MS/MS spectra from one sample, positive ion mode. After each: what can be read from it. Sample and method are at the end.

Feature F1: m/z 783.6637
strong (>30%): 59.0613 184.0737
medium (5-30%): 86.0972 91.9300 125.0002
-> Small ions: 86.0972 C5H12N+, 59.0613 C2H7N2+. RT = 6.9 min

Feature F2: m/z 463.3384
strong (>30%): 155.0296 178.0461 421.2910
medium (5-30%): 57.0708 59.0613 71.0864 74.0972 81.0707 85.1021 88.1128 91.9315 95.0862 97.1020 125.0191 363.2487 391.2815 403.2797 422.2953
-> Neutral losses: C3H6 to 421.2910. Small ions: 97.1020 C7H13+, 95.0862 C7H11+, 88.1128 C5H14N+, 85.1021 C6H13+, 74.0972 C4H12N+, 71.0864 C5H11+, 59.0613 C2H7N2+, 57.0708 C4H9+. RT = 6.8 min

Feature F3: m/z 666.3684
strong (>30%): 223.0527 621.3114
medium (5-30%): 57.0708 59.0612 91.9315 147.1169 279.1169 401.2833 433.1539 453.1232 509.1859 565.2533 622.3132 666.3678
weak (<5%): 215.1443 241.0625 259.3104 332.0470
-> Neutral losses: C2H7N to 621.3114. Small ions: 59.0612 C2H7N2+, 57.0708 C4H9+. RT = 6.9 min

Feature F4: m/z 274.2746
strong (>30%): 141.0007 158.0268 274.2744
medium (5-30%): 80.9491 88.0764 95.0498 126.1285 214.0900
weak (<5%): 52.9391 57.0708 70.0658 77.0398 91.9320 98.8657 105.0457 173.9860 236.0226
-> Ion formula C16H36NO2+; adduct and structure open. RT = 7.2 min

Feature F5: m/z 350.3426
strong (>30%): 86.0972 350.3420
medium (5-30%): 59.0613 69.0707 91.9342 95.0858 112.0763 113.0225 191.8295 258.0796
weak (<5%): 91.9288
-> C23H44NO+; most likely C23H43NO as [M+H]+. No structure assigned. (p = 0.83). RT = 7.0 min

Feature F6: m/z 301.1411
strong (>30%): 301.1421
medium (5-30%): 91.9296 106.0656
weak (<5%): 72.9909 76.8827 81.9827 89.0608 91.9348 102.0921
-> Small ions: 106.0656 C7H8N+, 89.0608 C4H9O2+. Commonly read as 89.0608 (polyethylene glycol unit), though other structures fit. RT = 6.9 min

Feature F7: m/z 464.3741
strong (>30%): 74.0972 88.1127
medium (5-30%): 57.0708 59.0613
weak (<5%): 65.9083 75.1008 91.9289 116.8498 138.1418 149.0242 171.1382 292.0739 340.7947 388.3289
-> Ion formula probably C28H50NO4+. A better scan would help confirm this. (p = 0.81). RT = 7.1 min

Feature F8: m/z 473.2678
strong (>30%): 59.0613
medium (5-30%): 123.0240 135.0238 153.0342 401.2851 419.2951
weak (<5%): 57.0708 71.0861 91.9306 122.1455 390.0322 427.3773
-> Small ions: 59.0613 C2H7N2+. Ranked ion formulas (unconfirmed): C27H38KN4O+ (83% of fragment height); C23H41N2O6S+ (75% of fragment height). The first would be C27H38N4O as [M+K]+. RT = 6.8 min

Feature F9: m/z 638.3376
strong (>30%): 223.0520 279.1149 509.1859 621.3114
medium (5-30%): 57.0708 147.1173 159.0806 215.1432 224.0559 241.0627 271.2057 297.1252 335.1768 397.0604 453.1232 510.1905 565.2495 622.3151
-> Neutral losses: NH3 to 621.3114. [M+NH4]+ of C33H50O7P2; best candidate, uncertain: CC(C)(C)c1ccc(OP2OCC3(CO2)COP(=O)(Oc2ccc(C(C)(C)C)cc2C(C)(C)C)OC3)c(C(C)(C)C)c1. (p = 0.55). RT = 7.0 min.
Structure candidates for C33H50O7P2 [M+NH4]+, most likely first: CC(C)(C)c1ccc(OP2OCC3(CO2)COP(=O)(Oc2ccc(C(C)(C)C)cc2C(C)(C)C)OC3)c(C(C)(C)C)c1 55%; something else 45%

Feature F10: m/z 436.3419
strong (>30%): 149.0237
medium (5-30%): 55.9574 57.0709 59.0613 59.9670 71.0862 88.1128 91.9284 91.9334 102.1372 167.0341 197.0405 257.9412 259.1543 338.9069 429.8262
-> Ion formula C26H46NO4+; adduct and structure open. Likely class: Benzene and substituted derivatives. A better scan would help confirm this. (p = 0.96). RT = 7.1 min

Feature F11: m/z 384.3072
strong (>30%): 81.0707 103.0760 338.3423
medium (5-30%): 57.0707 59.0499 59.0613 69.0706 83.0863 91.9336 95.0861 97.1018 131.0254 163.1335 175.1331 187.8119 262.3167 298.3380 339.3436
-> Small ions: 97.1018 C7H13+, 95.0861 C7H11+, 83.0863 C6H11+, 81.0707 C6H9+, 69.0706 C5H9+, 59.0613 C2H7N2+, 59.0499 C3H7O+, 57.0707 C4H9+. RT = 6.8 min

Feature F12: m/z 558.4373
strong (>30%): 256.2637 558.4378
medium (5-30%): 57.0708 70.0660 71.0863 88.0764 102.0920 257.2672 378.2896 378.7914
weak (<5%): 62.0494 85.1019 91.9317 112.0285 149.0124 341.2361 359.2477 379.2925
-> Ion formula probably C31H60NO7+. A better scan would help confirm this. (p = 0.88). RT = 6.9 min

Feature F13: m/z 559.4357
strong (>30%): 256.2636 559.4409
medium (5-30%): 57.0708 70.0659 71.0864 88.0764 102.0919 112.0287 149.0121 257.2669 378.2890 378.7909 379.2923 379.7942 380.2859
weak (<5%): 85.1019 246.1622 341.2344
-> Small ions: 88.0764 C4H10NO+, 71.0864 C5H11+, 70.0659 C4H8N+, 57.0708 C4H9+. RT = 6.9 min

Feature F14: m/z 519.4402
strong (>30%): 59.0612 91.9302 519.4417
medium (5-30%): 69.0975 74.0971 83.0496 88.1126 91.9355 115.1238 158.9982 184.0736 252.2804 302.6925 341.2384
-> Ion formula probably C31H60NaO4+. This ion alone may not settle the call. RT = 7.0 min

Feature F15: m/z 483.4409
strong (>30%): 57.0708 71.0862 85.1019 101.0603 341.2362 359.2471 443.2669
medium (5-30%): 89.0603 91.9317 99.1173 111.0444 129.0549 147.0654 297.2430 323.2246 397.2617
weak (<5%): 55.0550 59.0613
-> C30H59O4+; most likely C30H58O4 as [M+H]+. No structure assigned. (p = 0.98). RT = 6.9 min.
Structure candidates for C30H58O4 [M+H]+, most likely first: bis(10-methylundecyl) hexanedioate, CC(C)CCCCCCCCCOC(=O)CCCCC(=O)OCCCCCCCCCC(C)C 17%; didodecyl hexanedioate, CCCCCCCCCCCCOC(=O)CCCCC(=O)OCCCCCCCCCCCC 15%; bis(2-ethyldecyl) hexanedioate, CCCCCCCCC(CC)COC(=O)CCCCC(=O)OCC(CC)CCCCCCCC 5%; bis(2-butyloctyl) hexanedioate, CCCCCCC(CCCC)COC(=O)CCCCC(=O)OCC(CCCC)CCCCCC 4%; something else 59%

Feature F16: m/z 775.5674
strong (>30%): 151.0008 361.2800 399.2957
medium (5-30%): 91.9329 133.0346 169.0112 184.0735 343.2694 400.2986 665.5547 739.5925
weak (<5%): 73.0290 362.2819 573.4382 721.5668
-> Ion formula probably C42H81NO9P+. The selected precursor is its M+1 isotope peak. (p = 0.50). RT = 6.8 min

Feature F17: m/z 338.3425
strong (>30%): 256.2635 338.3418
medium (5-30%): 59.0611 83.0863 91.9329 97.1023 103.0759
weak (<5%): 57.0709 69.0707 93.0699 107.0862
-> Tentatively N-cyclohexylhexadecanamide, CCCCCCCCCCCCCCCC(=O)NC1CCCCC1 or a related isomer (C22H43NO, [M+H]+). (p = 0.65). RT = 7.4 min.
Structure candidates for C22H43NO [M+H]+, most likely first: N-cyclohexylhexadecanamide, CCCCCCCCCCCCCCCC(=O)NC1CCCCC1 65%; something else 35%

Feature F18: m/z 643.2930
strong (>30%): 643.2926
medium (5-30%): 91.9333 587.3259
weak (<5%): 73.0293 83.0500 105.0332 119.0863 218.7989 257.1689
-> Ion formula probably C33H50NaO7P2+. This ion alone may not settle the call. RT = 6.8 min

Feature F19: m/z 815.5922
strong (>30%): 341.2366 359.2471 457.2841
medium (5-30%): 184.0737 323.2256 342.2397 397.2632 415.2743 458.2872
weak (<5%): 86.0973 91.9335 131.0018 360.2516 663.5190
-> Ion formula probably C44H84N2O9P+. This ion alone may not settle the call. (p = 0.77). RT = 6.9 min

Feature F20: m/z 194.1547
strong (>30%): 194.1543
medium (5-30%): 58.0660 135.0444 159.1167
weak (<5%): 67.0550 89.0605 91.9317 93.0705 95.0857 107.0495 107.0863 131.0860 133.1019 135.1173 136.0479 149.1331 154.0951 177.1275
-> C12H20NO+; most likely C12H19NO as [M+H]+. No structure assigned. RT = 7.1 min

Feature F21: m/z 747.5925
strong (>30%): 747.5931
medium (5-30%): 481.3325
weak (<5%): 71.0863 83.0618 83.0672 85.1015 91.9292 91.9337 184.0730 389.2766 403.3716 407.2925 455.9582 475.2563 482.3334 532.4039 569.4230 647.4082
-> Small ions: 85.1015 C6H13+, 83.0618 C4H7N2+, 71.0863 C5H11+. RT = 6.8 min

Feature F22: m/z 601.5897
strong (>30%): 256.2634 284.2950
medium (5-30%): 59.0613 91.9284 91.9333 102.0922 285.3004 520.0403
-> Small ions: 59.0613 C2H7N2+. Ranked ion formulas (unconfirmed): C36H77N2O4+ (66% of fragment height). RT = 7.3 min

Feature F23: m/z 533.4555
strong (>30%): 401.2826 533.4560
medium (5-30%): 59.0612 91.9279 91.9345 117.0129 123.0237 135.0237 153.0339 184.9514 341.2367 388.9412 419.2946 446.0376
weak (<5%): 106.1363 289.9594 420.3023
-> Ion formula C32H62NaO4+; adduct and structure open. This ion alone may not settle the call. RT = 6.8 min

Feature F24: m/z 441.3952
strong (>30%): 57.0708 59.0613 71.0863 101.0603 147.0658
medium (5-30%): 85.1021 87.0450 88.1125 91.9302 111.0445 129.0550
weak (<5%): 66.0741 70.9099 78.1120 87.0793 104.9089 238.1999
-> C27H53O4+; most likely C27H52O4 as [M+H]+. No structure assigned. (p = 0.89). RT = 7.2 min.
Structure candidates for C27H52O4 [M+H]+, most likely first: CCCCCCCCCCCCCOC(=O)CCCCC(=O)OCCCCCCCC (in silico) 14%; something else 86%

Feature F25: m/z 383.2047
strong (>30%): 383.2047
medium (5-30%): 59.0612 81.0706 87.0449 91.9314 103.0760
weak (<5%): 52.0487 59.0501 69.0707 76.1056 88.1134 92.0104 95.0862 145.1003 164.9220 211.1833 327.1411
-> Likely Tributyl citrate, CCCCOC(=O)CC(O)(CC(=O)OCCCC)C(=O)OCCCC (C18H32O7, [M+Na]+). A better scan would help confirm this. (p = 0.73). RT = 7.0 min.
Structure candidates for C18H32O7 [M+Na]+, most likely first: Tributyl citrate, CCCCOC(=O)CC(O)(CC(=O)OCCCC)C(=O)OCCCC 73%; something else 27%

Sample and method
Sample origin: Homo sapiens
Mass spectrometer: Q-Exactive
Preparation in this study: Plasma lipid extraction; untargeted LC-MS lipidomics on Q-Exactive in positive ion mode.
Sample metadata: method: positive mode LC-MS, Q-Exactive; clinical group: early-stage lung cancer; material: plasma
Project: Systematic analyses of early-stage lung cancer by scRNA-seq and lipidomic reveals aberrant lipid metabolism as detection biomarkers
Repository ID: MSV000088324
